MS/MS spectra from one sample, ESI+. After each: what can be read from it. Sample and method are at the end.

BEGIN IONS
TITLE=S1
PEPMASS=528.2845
229.1546 100 C11H21N2O3+
528.2842 85 C24H42N5O6S+ (precursor)
70.0649 68 C4H8N+
141.1022 39 C7H13N2O+
169.0967 35 C8H13N2O2+
104.0530 15 C4H10NS+
183.1492 14
526.3217 13
230.1575 11
211.1441 10 C11H19N2O2+
360.1945 9 C16H30N3O4S+
300.1380 9 C13H22N3O3S+
86.0960 7 C5H12N+
98.0602 6 C5H8NO+
201.1049 6 C9H17N2OS+
413.2394 6 C19H33N4O6+
155.0813 5 C7H11N2O2+
282.1270 5
153.1025 5 C8H13N2O+
120.0806 5 C8H10N+
127.0869 5 C6H11N2O+
126.0552 5 C6H8NO2+
END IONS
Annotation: C24H42N5O6S+; most likely C24H41N5O6S as [M+H]+. No structure assigned. Confidence 0.80. Observed at 221 s.

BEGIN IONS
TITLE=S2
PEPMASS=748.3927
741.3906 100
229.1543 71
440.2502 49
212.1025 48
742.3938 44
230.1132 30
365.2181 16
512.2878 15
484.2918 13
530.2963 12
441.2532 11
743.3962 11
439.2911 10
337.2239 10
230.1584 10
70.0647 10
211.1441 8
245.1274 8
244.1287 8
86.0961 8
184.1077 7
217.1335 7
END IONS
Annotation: Low-mass fragments fit 86.0961 C5H12N+, 70.0647 C4H8N+. Observed at 250 s.

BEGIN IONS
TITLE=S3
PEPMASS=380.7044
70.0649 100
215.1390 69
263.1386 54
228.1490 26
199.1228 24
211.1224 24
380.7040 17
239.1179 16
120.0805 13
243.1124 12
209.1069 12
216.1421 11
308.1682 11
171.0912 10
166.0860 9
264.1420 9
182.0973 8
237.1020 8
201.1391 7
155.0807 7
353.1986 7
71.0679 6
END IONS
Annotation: Low-mass fragments fit 171.0912 C11H11N2+, 120.0805 C8H10N+, 70.0649 C4H8N+. Commonly read as 70.0649 (proline immonium), though other structures fit. Observed at 261 s.

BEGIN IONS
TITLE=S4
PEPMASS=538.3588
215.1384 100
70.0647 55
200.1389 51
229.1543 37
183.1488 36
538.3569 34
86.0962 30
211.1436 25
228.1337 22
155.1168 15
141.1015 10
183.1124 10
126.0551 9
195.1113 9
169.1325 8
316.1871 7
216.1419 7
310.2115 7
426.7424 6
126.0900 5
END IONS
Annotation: Low-mass fragments fit 126.0551 C6H8NO2+, 86.0962 C5H12N+, 70.0647 C4H8N+. Commonly read as 86.0962 (leucine or isoleucine immonium), 70.0647 (proline immonium), though other structures fit. Observed at 278 s.

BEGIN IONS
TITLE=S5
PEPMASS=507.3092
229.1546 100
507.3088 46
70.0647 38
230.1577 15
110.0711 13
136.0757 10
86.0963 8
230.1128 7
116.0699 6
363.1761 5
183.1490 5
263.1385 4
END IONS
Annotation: Low-mass fragments fit 136.0757 C8H10NO+, 116.0699 C5H10NO2+, 110.0711 C5H8N3+, 86.0963 C5H12N+, 70.0647 C4H8N+. Commonly read as 70.0647 (proline immonium), though other structures fit. Observed at 299 s.

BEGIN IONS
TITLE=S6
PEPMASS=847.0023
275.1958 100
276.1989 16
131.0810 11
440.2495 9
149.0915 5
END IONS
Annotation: Low-mass fragments fit 149.0915 C5H13N2O3+, 131.0810 C5H11N2O2+. Observed at 307 s.

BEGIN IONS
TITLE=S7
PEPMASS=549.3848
275.1960 100 C13H27N2O4+
131.0811 30 C5H11N2O2+
70.0645 16 C4H8N+
149.0917 13 C5H13N2O3+
276.1999 13
114.0546 10 C5H8NO2+
116.0702 9 C5H10NO2+
86.0594 7 C4H8NO+
229.1536 7 C11H21N2O3+
331.1598 6
183.1483 6
155.0818 4
211.1430 4
86.0959 3
END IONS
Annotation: Composition C26H53N4O8+; not identified further. This scan alone may not settle the call. Confidence 0.95. Observed at 312 s.

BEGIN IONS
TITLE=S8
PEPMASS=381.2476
199.1435 100 C10H19N2O2+
381.2480 36 C19H33N4O4+ (precursor)
70.0648 11 C4H8N+
200.1466 10
229.1549 8 C11H21N2O3+
157.0959 7
181.1329 7 C10H17N2O+
182.0911 6
131.0803 5
116.0700 5 C5H10NO2+
110.0709 5 C5H8N3+
END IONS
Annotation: Ion formula probably C19H33N4O4+. Confidence 0.66. Observed at 328 s.

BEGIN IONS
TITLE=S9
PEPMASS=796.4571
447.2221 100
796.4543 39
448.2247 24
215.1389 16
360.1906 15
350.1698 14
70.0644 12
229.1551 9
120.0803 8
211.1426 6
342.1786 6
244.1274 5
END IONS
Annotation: Low-mass fragments fit 120.0803 C8H10N+, 70.0644 C4H8N+. Observed at 387 s.

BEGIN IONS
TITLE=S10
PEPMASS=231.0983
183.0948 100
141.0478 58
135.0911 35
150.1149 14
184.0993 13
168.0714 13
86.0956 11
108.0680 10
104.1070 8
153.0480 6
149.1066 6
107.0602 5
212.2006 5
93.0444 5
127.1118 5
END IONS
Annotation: Tentative formulas, best first: C10H19N2S2+ (score 0.74, explains 81%). Top candidate: [M+H]+ of C10H18N2S2. Assuming C10H19N2S2+: fragments: 183.0948 C9H15N2S+, 153.0480 C7H9N2S+, 149.1066 C9H13N2+, 141.0478 C6H9N2S+, 135.0911 C8H11N2+, 107.0602 C6H7N2+, 93.0444 C5H5N2+, 86.0956 C5H12N+. Mass differences fit CH4S to 183.0948. Observed at 479 s.

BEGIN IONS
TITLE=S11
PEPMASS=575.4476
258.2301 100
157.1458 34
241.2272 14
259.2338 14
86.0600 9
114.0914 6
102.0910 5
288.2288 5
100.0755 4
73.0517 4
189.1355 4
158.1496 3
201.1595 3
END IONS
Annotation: Low-mass fragments fit 114.0914 C6H12NO+, 86.0600 C4H8NO+. Observed at 577 s.

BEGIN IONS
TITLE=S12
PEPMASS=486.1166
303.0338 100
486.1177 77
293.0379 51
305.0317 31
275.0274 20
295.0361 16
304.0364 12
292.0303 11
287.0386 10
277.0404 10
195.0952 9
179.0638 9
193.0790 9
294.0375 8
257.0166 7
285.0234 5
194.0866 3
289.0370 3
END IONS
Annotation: Tentative formulas, best first: C19H24N3O10S+ (score 0.29, explains 100%). Observed at 1066 s.

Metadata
Sample origin: Burkholderia
Instrument: impact
Preparation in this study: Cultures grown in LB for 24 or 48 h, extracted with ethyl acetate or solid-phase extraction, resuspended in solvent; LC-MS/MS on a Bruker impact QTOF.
Time: 24 h
Strain: Burkholderia cenocepacia K56-2
Extract: solid-phase extraction
Medium: LB
Dataset: Burkholderia trimethoprim LB
